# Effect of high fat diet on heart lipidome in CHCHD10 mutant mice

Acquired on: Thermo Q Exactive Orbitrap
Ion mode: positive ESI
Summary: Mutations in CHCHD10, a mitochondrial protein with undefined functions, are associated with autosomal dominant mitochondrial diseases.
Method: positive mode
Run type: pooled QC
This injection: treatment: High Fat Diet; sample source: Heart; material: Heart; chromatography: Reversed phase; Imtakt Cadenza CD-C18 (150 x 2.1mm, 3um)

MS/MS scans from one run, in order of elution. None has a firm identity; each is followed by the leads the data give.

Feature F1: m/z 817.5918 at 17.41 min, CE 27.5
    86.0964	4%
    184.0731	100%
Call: Likely the lipid PC O-40:8 (C48H82NO7P, [M+H]+). What was isolated is the M+1 isotope of that ion. (p = 0.87)

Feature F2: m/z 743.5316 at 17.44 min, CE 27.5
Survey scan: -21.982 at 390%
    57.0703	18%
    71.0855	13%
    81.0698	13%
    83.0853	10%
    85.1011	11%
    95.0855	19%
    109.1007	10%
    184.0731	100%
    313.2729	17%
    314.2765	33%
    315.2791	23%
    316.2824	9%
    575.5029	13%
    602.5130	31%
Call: Losses from the precursor: C2H8NO4P to 602.5130. By mass alone: 109.1007 C8H13+, 95.0855 C7H11+, 85.1011 C6H13+, 83.0853 C6H11+, 81.0698 C6H9+, 71.0855 C5H11+, 57.0703 C4H9+.

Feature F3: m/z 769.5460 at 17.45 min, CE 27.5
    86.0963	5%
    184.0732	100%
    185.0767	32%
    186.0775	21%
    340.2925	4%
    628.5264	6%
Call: Ion formula probably C42H78N2O8P+. This scan alone may not settle the call. (p = 0.67) The spectrum may be mixed.

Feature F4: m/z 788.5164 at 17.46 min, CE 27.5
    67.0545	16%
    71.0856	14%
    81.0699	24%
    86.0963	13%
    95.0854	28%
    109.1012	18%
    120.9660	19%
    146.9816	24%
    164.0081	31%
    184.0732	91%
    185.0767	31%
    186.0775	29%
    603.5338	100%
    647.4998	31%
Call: Losses from the precursor: C2H8NO4P to 647.4998. Ion formula probably C43H76NNaO8P+. Another ion of the same compound would help confirm this. (p = 0.82) The spectrum may be mixed.

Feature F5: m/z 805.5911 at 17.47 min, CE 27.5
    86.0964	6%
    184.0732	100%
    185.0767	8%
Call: Ion formula probably C47H83NO7P+.

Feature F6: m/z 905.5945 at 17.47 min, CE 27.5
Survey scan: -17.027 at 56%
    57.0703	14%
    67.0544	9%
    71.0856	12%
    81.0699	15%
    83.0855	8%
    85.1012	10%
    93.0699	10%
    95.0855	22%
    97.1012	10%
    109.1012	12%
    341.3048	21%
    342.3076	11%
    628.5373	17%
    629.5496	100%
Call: By mass alone: 109.1012 C8H13+, 97.1012 C7H13+, 95.0855 C7H11+, 93.0699 C7H9+, 85.1012 C6H13+, 81.0699 C6H9+, 71.0856 C5H11+, 57.0703 C4H9+.

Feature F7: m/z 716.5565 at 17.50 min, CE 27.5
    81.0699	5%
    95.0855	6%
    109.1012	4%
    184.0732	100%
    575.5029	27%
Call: C40H79NO7P+; most likely C40H78NO7P as [M+H]+. No structure assigned. Class: Glycerophospholipids. This scan alone may not settle the call. (p = 0.86) The spectrum may be mixed.

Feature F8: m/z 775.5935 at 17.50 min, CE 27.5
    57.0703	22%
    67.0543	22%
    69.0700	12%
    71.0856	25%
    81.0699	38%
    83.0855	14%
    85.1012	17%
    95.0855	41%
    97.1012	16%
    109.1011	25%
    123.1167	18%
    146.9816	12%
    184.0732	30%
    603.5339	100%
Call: Main product ions: 603.5339 C39H71O4+, 109.1011 C8H13+, 95.0855 C7H11+, 81.0699 C6H9+, 71.0856 C5H11+, 67.0543 C5H7+. Ion formula probably C42H84N2O8P+. (p = 0.63) The spectrum may be mixed.
